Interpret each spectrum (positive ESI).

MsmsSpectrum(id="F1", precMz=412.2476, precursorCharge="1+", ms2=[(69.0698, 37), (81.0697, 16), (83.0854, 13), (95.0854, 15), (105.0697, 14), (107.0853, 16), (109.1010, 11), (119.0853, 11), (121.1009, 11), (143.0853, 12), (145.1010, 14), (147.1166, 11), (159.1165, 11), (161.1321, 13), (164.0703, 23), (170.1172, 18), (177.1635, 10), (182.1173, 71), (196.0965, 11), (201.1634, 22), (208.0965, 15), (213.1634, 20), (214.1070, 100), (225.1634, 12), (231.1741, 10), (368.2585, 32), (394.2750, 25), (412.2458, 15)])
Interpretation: Tentative composition C25H34NO4+. RT = 8.1 min.
Peak assignments: 69.0698 C5H9+ | 81.0697 C6H9+ | 83.0854 C6H11+ | 95.0854 C7H11+ | 105.0697 C8H9+ | 107.0853 C8H11+ | 109.1010 C8H13+ | 119.0853 C9H11+ | 143.0853 C11H11+ | 145.1010 C11H13+ | 147.1166 C11H15+ | 159.1165 C12H15+ | 161.1321 C12H17+ | 164.0703 C9H10NO2+ | 170.1172 C9H16NO2+ | 177.1635 C13H21+ | 182.1173 C10H16NO2+ | 196.0965 C10H14NO3+ | 201.1634 C15H21+ | 208.0965 C11H14NO3+ | 213.1634 C16H21+ | 214.1070 C10H16NO4+ | 225.1634 C17H21+ | 231.1741 C16H23O+ | 368.2585 C24H34NO2+ loss of CO2 | 412.2458 C25H34NO4+ (precursor)

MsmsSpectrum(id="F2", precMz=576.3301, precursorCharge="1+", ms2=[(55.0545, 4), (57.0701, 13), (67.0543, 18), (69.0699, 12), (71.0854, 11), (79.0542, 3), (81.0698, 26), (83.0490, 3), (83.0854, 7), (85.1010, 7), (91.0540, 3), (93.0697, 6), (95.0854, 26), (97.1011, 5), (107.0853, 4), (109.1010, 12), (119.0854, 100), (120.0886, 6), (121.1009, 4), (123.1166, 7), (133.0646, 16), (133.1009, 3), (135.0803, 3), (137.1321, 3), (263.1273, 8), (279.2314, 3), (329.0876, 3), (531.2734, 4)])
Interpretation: Low-mass fragments fit 123.1166 C9H15+, 119.0854 C9H11+, 109.1010 C8H13+, 97.1011 C7H13+, 95.0854 C7H11+, 93.0697 C7H9+, 85.1010 C6H13+, 83.0854 C6H11+, 81.0698 C6H9+, 71.0854 C5H11+, 69.0699 C5H9+, 67.0543 C5H7+, 57.0701 C4H9+. Tentative formulas, best first: C35H46NO6+ (96% of fragment height). RT = 8.2 min

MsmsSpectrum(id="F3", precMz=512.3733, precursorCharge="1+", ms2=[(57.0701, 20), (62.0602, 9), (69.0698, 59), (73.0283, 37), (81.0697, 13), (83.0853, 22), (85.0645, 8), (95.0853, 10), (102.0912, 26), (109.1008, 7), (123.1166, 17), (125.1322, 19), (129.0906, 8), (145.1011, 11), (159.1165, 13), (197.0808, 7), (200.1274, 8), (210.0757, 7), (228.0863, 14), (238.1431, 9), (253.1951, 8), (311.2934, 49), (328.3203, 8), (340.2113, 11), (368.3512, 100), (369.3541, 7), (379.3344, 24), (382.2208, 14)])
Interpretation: Tentative composition C32H50NO4+. This scan alone may not settle the call. RT = 8.2 min.
Candidates for C32H49NO4 [M+H]+, with the chance of each: 1-(ergostan-3beta-yl)-aspartate, CC(C)C(C)C=CC(C)C1CCC2C3=CC=C4CC(OC(=O)C(N)CC(=O)O)CCC4(C)C3CCC21C, p=0.18 | not listed, p=0.82
Peak assignments: 57.0701 C4H9+ | 62.0602 C2H8NO+ | 69.0698 C5H9+ | 73.0283 C3H5O2+ | 81.0697 C6H9+ | 83.0853 C6H11+ | 85.0645 C5H9O+ | 95.0853 C7H11+ | 102.0912 C5H12NO+ | 109.1008 C8H13+ | 123.1166 C9H15+ | 125.1322 C9H17+ | 129.0906 C7H13O2+ | 145.1011 C11H13+ | 159.1165 C12H15+ | 197.0808 C10H13O4+ | 200.1274 C10H18NO3+ | 210.0757 C10H12NO4+ | 238.1431 C13H20NO3+ | 253.1951 C19H25+ | 311.2934 C20H39O2+ | 328.3203 C20H42NO2+ | 379.3344 C28H43+

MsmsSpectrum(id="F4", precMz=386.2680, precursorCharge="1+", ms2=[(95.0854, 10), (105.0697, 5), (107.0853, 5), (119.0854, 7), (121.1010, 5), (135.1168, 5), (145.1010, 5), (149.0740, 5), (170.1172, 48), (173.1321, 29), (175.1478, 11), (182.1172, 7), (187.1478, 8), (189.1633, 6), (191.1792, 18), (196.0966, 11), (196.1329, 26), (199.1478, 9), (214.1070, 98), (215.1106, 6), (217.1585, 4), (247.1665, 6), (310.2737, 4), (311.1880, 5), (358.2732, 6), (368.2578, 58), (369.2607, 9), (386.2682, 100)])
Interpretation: Likely formula C24H35NO3 ([M+H]+, ion C24H36NO3+). RT = 8.2 min.
Peak assignments: 95.0854 C7H11+ | 105.0697 C8H9+ | 107.0853 C8H11+ | 119.0854 C9H11+ | 135.1168 C10H15+ | 145.1010 C11H13+ | 170.1172 C9H16NO2+ | 173.1321 C13H17+ | 175.1478 C13H19+ | 182.1172 C10H16NO2+ | 187.1478 C14H19+ | 189.1633 C14H21+ | 191.1792 C14H23+ | 196.0966 C10H14NO3+ | 196.1329 C11H18NO2+ | 199.1478 C15H19+ | 217.1585 C15H21O+ | 358.2732 C23H36NO2+ loss of CO | 368.2578 C24H34NO2+ loss of H2O | 386.2682 C24H36NO3+ (precursor)

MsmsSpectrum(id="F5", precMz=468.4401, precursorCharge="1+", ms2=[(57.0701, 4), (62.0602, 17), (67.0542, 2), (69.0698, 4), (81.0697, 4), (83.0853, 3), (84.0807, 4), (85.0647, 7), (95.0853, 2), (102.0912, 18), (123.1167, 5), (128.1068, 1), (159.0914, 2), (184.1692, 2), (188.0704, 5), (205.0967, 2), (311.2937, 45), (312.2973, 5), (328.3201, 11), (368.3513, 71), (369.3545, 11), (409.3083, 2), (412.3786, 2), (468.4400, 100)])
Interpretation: Likely CCCCCCCCCCCCCCCCCC(=O)OCCN1C(C)(C)CC(O)CC1(C)C or a close isomer (C29H57NO3, [M+H]+). RT = 8.2 min.
Candidates for C29H57NO3 [M+H]+, with the chance of each: CCCCCCCCCCCCCCCCCC(=O)OCCN1C(C)(C)CC(O)CC1(C)C, p=0.71 | not listed, p=0.29
Peak assignments: 57.0701 C4H9+ | 62.0602 C2H8NO+ | 69.0698 C5H9+ | 81.0697 C6H9+ | 83.0853 C6H11+ | 84.0807 C5H10N+ | 85.0647 C5H9O+ | 102.0912 C5H12NO+ | 123.1167 C9H15+ | 311.2937 C20H39O2+ | 328.3201 C20H42NO2+ | 368.3513 C23H46NO2+ | 468.4400 C29H58NO3+ (precursor)

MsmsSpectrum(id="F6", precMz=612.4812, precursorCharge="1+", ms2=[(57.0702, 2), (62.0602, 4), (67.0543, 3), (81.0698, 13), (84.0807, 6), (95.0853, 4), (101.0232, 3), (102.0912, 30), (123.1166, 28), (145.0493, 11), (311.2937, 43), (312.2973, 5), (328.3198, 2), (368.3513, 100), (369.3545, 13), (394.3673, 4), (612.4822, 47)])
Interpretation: Tentative composition C35H66NO7+. RT = 8.1 min.
Candidates for C35H65NO7 [M+H]+, with the chance of each: CCCCCCCCCCCCCCCCCC(=O)OCCN1C(C)(C)CC(OC(=O)CCC(=O)OCCO)CC1(C)C (in silico), p=0.20 | not listed, p=0.80
Peak assignments: 81.0698 C6H9+ | 84.0807 C5H10N+ | 95.0853 C7H11+ | 102.0912 C5H12NO+ | 123.1166 C9H15+ | 145.0493 C6H9O4+ | 311.2937 C20H39O2+ | 368.3513 C23H46NO2+ | 394.3673 C25H48NO2+ | 612.4822 C35H66NO7+ (precursor)

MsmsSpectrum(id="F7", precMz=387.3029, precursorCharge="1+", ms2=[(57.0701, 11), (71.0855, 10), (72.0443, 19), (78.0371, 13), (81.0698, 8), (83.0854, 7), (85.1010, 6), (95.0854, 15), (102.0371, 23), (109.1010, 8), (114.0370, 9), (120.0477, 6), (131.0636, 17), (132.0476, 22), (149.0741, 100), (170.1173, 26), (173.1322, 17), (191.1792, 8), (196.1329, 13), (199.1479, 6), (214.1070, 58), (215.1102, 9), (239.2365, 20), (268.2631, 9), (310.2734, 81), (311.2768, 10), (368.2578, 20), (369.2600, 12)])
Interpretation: Likely formula C21H42N2O2S ([M+H]+, ion C21H43N2O2S+). RT = 8.1 min.
Candidates for C21H42N2O2S [M+H]+, with the chance of each: CCCCCCCCCCCCCCCC(=O)NCCC(=O)NCCS (in silico), p=0.14 | not listed, p=0.86
Peak assignments: 57.0701 C4H9+ | 71.0855 C5H11+ | 72.0443 C3H6NO+ | 78.0371 C2H8NS+ | 81.0698 C6H9+ | 83.0854 C6H11+ | 85.1010 C6H13+ | 95.0854 C7H11+ | 102.0371 C4H8NS+ | 109.1010 C8H13+ | 114.0370 C5H8NS+ | 120.0477 C4H10NOS+ | 131.0636 C5H11N2S+ | 132.0476 C5H10NOS+ | 149.0741 C5H13N2OS+ | 170.1173 C9H16NO2+ | 173.1322 C13H17+ | 191.1792 C14H23+ | 196.1329 C11H18NO2+ | 199.1479 C15H19+ | 239.2365 C16H31O+ | 268.2631 C17H34NO+ | 310.2734 C19H36NO2+ loss of C2H7NS

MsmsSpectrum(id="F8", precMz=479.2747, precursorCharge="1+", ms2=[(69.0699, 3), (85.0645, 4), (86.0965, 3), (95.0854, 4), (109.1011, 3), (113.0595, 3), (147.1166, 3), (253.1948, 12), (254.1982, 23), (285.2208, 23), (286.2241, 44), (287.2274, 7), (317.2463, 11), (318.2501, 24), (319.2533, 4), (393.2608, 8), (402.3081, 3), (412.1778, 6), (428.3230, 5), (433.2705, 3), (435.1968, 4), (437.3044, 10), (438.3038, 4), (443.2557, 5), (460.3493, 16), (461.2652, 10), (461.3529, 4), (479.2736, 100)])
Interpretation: Composition C28H40NaO5+; not identified further. This ion alone may not settle the call. RT = 8.2 min

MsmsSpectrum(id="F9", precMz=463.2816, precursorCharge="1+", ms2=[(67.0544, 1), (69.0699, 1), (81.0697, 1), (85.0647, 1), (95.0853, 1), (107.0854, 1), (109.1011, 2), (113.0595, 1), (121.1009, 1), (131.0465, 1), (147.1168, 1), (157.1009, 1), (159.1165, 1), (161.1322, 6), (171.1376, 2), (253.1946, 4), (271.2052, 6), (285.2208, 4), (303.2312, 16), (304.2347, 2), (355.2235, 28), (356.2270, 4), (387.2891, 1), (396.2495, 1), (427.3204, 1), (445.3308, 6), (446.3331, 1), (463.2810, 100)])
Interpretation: Likely formula C28H40O4 ([M+Na]+, ion C28H40NaO4+). RT = 8.2 min.
Candidates for C28H40O4 [M+Na]+, with the chance of each: Jiangxienone, CC(C)C(C)C=CC(C)C1CCC2C(=CC(=O)OC3(C)CCC=CC3=O)C(=O)CCC21C, p=0.43 | not listed, p=0.57
Peak assignments: 85.0647 C5H9O+ | 109.1011 C8H13+ | 161.1322 C12H17+ | 171.1376 C10H19O2+ | 253.1946 C19H25+ | 271.2052 C19H27O+ | 285.2208 C20H29O+ | 303.2312 C20H31O2+ | 355.2235 C21H32NaO3+ | 387.2891 C25H39O3+ loss of C3HNaO | 463.2810 C28H40NaO4+ (precursor)

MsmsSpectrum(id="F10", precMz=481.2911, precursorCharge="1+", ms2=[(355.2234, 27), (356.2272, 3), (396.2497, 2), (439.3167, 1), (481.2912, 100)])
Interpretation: Likely formula C28H42O5 ([M+Na]+, ion C28H42NaO5+). Class: Prenol lipids. RT = 8.1 min.
Candidates for C28H42O5 [M+Na]+, with the chance of each: Chaxine B, CC(C)C(C)C=CC(C)C1CCC2C(=CC(=O)OC3(C)CCC(O)CC3=O)C(=O)CCC21C, p=0.30 | CC(C)C(C)C=CC(C)C1CCC2C(=CC(=O)OC3CCC(C)(O)C(=O)C3)C(=O)CCC21C, p=0.05 | not listed, p=0.65
Peak assignments: 355.2234 C21H32NaO3+ | 481.2912 C28H42NaO5+ (precursor)

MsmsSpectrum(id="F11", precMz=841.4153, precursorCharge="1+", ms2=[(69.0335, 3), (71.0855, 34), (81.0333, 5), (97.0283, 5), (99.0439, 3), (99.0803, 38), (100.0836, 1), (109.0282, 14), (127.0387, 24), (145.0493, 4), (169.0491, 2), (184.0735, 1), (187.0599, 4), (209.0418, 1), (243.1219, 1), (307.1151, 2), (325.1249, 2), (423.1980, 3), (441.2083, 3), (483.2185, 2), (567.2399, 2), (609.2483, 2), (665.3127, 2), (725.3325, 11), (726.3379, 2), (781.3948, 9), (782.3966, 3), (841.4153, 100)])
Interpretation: Tentative composition C40H66NaO17+. RT = 8.1 min.
Peak assignments: 69.0335 C4H5O+ | 71.0855 C5H11+ | 81.0333 C5H5O+ | 97.0283 C5H5O2+ | 99.0439 C5H7O2+ | 99.0803 C6H11O+ | 109.0282 C6H5O2+ | 127.0387 C6H7O3+ | 145.0493 C6H9O4+ | 169.0491 C8H9O4+ | 187.0599 C8H11O5+ | 307.1151 C14H20NaO6+ | 325.1249 C14H22NaO7+ | 423.1980 C20H32NaO8+ | 441.2083 C20H34NaO9+ | 483.2185 C22H36NaO10+ | 567.2399 C26H40NaO12+ | 665.3127 C32H50NaO13+ | 725.3325 C34H54NaO15+ | 781.3948 C38H62NaO15+ loss of C2H4O2 | 841.4153 C40H66NaO17+ (precursor)

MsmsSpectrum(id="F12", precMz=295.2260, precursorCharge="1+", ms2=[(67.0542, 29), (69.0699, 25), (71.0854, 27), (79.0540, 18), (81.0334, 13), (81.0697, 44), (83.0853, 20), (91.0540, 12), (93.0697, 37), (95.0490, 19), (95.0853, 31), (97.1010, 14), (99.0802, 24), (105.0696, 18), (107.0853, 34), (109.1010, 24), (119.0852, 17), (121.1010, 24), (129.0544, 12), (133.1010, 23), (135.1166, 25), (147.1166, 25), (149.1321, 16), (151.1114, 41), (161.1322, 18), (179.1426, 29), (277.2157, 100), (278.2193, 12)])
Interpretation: A weak lead: FA 18:3;O, C18H30O3, [M+H]+. RT = 8.1 min.
Peak assignments: 67.0542 C5H7+ | 69.0699 C5H9+ | 71.0854 C5H11+ | 79.0540 C6H7+ | 81.0334 C5H5O+ | 81.0697 C6H9+ | 83.0853 C6H11+ | 91.0540 C7H7+ | 93.0697 C7H9+ | 95.0490 C6H7O+ | 95.0853 C7H11+ | 97.1010 C7H13+ | 99.0802 C6H11O+ | 105.0696 C8H9+ | 107.0853 C8H11+ | 109.1010 C8H13+ | 119.0852 C9H11+ | 129.0544 C6H9O3+ | 133.1010 C10H13+ | 135.1166 C10H15+ | 147.1166 C11H15+ | 149.1321 C11H17+ | 151.1114 C10H15O+ | 161.1322 C12H17+ | 179.1426 C12H19O+ | 277.2157 C18H29O2+ loss of H2O

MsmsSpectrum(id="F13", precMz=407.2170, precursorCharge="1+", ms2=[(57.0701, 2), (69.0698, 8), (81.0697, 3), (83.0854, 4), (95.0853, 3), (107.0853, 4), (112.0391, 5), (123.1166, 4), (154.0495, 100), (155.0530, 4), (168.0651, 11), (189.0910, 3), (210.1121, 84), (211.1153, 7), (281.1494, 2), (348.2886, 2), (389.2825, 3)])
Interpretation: Tentative formulas, best first: C21H31N2O6+ (85% of fragment height). Assuming C21H31N2O6+: main product ions: 210.1121 C11H16NO3+, 168.0651 C8H10NO3+, 154.0495 C7H8NO3+, 123.1166 C9H15+, 112.0391 C5H6NO2+, 69.0698 C5H9+. RT = 8.1 min

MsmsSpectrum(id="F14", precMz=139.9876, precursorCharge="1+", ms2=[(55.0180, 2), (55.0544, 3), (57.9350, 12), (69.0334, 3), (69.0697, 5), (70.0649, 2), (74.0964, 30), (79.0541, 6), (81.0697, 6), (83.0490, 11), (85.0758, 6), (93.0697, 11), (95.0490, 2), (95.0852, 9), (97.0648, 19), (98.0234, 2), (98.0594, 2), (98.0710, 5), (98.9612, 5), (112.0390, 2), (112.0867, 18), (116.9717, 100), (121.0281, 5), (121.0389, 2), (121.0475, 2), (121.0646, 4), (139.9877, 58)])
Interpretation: Reads as inorganic or metal-containing ion. RT = 8.2 min

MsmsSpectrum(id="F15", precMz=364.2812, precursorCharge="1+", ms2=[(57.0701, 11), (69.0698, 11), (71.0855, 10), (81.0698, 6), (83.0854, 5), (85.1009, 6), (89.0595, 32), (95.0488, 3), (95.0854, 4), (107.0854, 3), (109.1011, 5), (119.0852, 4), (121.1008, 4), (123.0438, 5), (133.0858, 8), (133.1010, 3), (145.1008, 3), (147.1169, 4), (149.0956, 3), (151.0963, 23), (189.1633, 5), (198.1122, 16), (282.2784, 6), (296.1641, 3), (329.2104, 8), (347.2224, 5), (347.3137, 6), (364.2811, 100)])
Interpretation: Likely formula C20H39NO3 ([M+Na]+, ion C20H39NNaO3+). RT = 8.1 min.
Peak assignments: 57.0701 C4H9+ | 69.0698 C5H9+ | 71.0855 C5H11+ | 81.0698 C6H9+ | 83.0854 C6H11+ | 85.1009 C6H13+ | 95.0488 C6H7O+ | 95.0854 C7H11+ | 107.0854 C8H11+ | 109.1011 C8H13+ | 119.0852 C9H11+ | 123.0438 C7H7O2+ | 133.1010 C10H13+ | 145.1008 C11H13+ | 147.1169 C11H15+ | 149.0956 C10H13O+ | 189.1633 C14H21+ | 282.2784 C18H36NO+ loss of C2H3NaO2 | 364.2811 C20H39NNaO3+ (precursor)

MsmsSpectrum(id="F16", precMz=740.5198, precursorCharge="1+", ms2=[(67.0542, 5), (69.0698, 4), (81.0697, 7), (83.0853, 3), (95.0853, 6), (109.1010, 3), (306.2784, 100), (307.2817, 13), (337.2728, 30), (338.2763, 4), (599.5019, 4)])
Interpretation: Likely formula C41H74NO8P ([M+H]+, ion C41H75NO8P+). RT = 8.2 min.
Candidates for C41H74NO8P [M+H]+, with the chance of each: LNAPE 18:2/N-18:2, CCCCCC=CCC=CCCCCCCCC(=O)NCCOP(=O)(O)OCC(O)COC(=O)CCCCCCCC=CCC=CCCCCC, p=0.30 | not listed, p=0.70
Peak assignments: 67.0542 C5H7+ | 81.0697 C6H9+ | 95.0853 C7H11+ | 306.2784 C20H36NO+ | 337.2728 C21H37O3+ | 599.5019 C39H67O4+

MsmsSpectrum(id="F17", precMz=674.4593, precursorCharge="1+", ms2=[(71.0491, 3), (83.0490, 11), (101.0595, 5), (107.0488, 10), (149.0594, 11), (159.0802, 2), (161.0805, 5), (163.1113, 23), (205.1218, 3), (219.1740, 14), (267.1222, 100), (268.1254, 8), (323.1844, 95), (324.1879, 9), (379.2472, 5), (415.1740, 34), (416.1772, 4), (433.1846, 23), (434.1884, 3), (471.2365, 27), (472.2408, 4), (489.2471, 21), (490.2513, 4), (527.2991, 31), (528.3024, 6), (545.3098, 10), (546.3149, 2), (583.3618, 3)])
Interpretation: [M+NH4]+ of C39H60O8, probably CC(C)(C)c1cc(CCC(=O)OCC(CO)(CO)COC(=O)CCc2cc(C(C)(C)C)c(O)c(C(C)(C)C)c2)cc(C(C)(C)C)c1O. RT = 8.1 min.
Candidates for C39H60O8 [M+NH4]+, with the chance of each: CC(C)(C)c1cc(CCC(=O)OCC(CO)(CO)COC(=O)CCc2cc(C(C)(C)C)c(O)c(C(C)(C)C)c2)cc(C(C)(C)C)c1O, p=0.77 | not listed, p=0.23
Peak assignments: 83.0490 C5H7O+ | 101.0595 C5H9O2+ | 107.0488 C7H7O+ hydroxybenzyl | 149.0594 C9H9O2+ | 161.0805 C7H13O4+ | 163.1113 C11H15O+ | 219.1740 C15H23O+ | 267.1222 C14H19O5+ | 323.1844 C18H27O5+ | 379.2472 C22H35O5+ | 433.1846 C23H29O8+ | 489.2471 C27H37O8+ | 545.3098 C31H45O8+

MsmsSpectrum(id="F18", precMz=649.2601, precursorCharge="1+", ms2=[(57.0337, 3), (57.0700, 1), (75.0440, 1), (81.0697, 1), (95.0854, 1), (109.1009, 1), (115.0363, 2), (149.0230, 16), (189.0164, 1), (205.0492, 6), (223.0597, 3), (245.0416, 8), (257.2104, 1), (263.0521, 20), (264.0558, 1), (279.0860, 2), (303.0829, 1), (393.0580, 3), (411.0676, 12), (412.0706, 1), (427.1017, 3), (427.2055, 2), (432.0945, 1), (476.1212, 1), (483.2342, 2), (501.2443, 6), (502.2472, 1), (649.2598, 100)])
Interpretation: Likely formula C34H42O11 ([M+Na]+, ion C34H42NaO11+). RT = 8.2 min.
Peak assignments: 57.0337 C3H5O+ | 57.0700 C4H9+ | 75.0440 C3H7O2+ | 81.0697 C6H9+ | 95.0854 C7H11+ | 109.1009 C8H13+ | 115.0363 C3H8NaO3+ | 149.0230 C8H5O3+ | 189.0164 C8H6NaO4+ | 205.0492 C11H9O4+ | 223.0597 C11H11O5+ | 245.0416 C11H10NaO5+ | 257.2104 C15H29O3+ | 263.0521 C11H12NaO6+ | 279.0860 C14H15O6+ | 303.0829 C14H16NaO6+ | 393.0580 C19H14NaO8+ | 411.0676 C19H16NaO9+ | 427.1017 C22H19O9+ | 427.2055 C32H27O+ | 483.2342 C26H36NaO7+ | 501.2443 C26H38NaO8+ | 649.2598 C34H42NaO11+ (precursor)

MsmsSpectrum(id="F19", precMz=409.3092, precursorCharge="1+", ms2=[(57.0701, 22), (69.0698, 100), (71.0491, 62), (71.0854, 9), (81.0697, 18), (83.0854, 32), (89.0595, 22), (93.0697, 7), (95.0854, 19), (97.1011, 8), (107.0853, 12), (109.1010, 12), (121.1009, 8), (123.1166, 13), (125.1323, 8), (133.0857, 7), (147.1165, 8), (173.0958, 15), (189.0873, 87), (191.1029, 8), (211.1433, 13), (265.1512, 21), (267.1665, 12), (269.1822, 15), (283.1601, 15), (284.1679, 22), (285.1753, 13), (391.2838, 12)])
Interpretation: Tentative composition C28H41O2+. May be an in-source fragment. RT = 8.1 min.
Peak assignments: 57.0701 C4H9+ | 69.0698 C5H9+ | 71.0491 C4H7O+ | 71.0854 C5H11+ | 81.0697 C6H9+ | 83.0854 C6H11+ | 93.0697 C7H9+ | 95.0854 C7H11+ | 97.1011 C7H13+ | 107.0853 C8H11+ | 109.1010 C8H13+ | 123.1166 C9H15+ | 125.1323 C9H17+ | 147.1165 C11H15+ | 173.0958 C12H13O+

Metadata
Sample origin: Alternaria
Instrument: Q Exactive
Study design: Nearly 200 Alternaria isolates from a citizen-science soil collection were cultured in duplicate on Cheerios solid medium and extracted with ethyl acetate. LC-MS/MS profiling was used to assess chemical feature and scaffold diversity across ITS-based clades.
Time: 3 weeks
Material: fungal culture extract
Method: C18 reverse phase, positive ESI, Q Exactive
Extract: ethyl acetate
Project: Chemical and Genetic Fungal Diversity
Accession: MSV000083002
